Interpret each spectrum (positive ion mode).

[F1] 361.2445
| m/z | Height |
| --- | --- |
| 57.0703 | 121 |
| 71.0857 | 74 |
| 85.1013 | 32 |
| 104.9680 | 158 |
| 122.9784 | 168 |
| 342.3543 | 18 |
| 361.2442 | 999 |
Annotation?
Low-mass fragments fit 85.1013 C6H13+, 71.0857 C5H11+, 57.0703 C4H9+. Retention 8.1 min.

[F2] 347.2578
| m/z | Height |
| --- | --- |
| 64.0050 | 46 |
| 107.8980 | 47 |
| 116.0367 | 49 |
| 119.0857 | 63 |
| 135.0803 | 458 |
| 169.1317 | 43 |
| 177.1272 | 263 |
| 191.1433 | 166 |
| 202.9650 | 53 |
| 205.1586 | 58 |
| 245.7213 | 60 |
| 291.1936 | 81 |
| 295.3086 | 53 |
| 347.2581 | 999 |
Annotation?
Tentative composition C22H35O3+. Retention 8.2 min.
Peaks: m/z 347.2581 C22H35O3+ (precursor); m/z 205.1586 C14H21O+ (C8H14O2 lost); m/z 191.1433 C13H19O+ (C9H16O2 lost); m/z 177.1272 C12H17O+ (C10H18O2 lost); m/z 135.0803 C9H11O+; m/z 119.0857 C9H11+

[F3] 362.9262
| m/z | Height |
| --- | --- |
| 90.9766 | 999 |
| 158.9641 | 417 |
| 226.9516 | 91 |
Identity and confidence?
Likely salt cluster ion: C5H5O10Na6+. Retention 8.1 min.

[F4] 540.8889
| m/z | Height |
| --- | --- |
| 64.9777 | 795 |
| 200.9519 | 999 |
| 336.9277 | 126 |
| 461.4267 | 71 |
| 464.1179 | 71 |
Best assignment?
Reads as inorganic or metal-containing ion. Retention 8.1 min.

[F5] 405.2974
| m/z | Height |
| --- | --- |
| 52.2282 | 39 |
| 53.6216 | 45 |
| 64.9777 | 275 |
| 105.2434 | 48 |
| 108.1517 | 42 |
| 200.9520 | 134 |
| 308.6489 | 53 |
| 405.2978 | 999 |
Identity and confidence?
Ion formula C23H42NaO4+; adduct and structure open. Another ion of the same compound would help confirm this. Retention 8.1 min.

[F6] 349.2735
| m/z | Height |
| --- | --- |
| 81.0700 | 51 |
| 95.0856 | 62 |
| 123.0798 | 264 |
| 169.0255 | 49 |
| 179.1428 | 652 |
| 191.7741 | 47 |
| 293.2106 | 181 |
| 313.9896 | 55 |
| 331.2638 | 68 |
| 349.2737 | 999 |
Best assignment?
Tentatively 12,15-Epoxy-13,14-dimethyleicosa-10,12,14-trienoic acid, CCCCCc1oc(C=CCCCCCCCCC(=O)O)c(C)c1C or a related isomer (C22H36O3, [M+H]+). Retention 8.2 min.
Ranked candidates for C22H36O3 [M+H]+: 12,15-Epoxy-13,14-dimethyleicosa-10,12,14-trienoic acid, CCCCCc1oc(C=CCCCCCCCCC(=O)O)c(C)c1C, p=38%; something else, p=62%
Peaks: m/z 349.2737 C22H37O3+ (precursor); m/z 331.2638 C22H35O2+ (H2O lost); m/z 293.2106 C18H29O3+ (C4H8 lost); m/z 179.1428 C12H19O+ (C10H18O2 lost); m/z 123.0798 C8H11O+; m/z 95.0856 C7H11+; m/z 81.0700 C6H9+

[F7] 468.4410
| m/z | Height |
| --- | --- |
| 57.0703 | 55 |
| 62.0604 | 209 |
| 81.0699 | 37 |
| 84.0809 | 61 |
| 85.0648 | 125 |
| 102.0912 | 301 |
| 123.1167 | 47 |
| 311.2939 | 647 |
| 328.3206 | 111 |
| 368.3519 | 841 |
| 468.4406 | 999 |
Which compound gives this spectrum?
Likely CCCCCCCCCCCCCCCCCC(=O)OCCN1C(C)(C)CC(O)CC1(C)C or a close isomer (C29H57NO3, [M+H]+). Retention 8.1 min.
Ranked candidates for C29H57NO3 [M+H]+: CCCCCCCCCCCCCCCCCC(=O)OCCN1C(C)(C)CC(O)CC1(C)C, p=72%; something else, p=28%
Peaks: m/z 468.4406 C29H58NO3+ (precursor); m/z 368.3519 C23H46NO2+ (C6H12O lost); m/z 328.3206 C20H42NO2+ (C9H16O lost); m/z 311.2939 C20H39O2+ (C9H19NO lost); m/z 123.1167 C9H15+; m/z 102.0912 C5H12NO+; m/z 85.0648 C5H9O+; m/z 84.0809 C5H10N+; m/z 81.0699 C6H9+; m/z 62.0604 C2H8NO+; m/z 57.0703 C4H9+

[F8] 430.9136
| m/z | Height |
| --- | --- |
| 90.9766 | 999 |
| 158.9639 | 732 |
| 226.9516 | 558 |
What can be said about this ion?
Likely salt cluster ion: C6H6O12Na7+. Retention 8.1 min.

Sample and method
Source given for the study: environmental samples
Instrument: Q Exactive
Preparation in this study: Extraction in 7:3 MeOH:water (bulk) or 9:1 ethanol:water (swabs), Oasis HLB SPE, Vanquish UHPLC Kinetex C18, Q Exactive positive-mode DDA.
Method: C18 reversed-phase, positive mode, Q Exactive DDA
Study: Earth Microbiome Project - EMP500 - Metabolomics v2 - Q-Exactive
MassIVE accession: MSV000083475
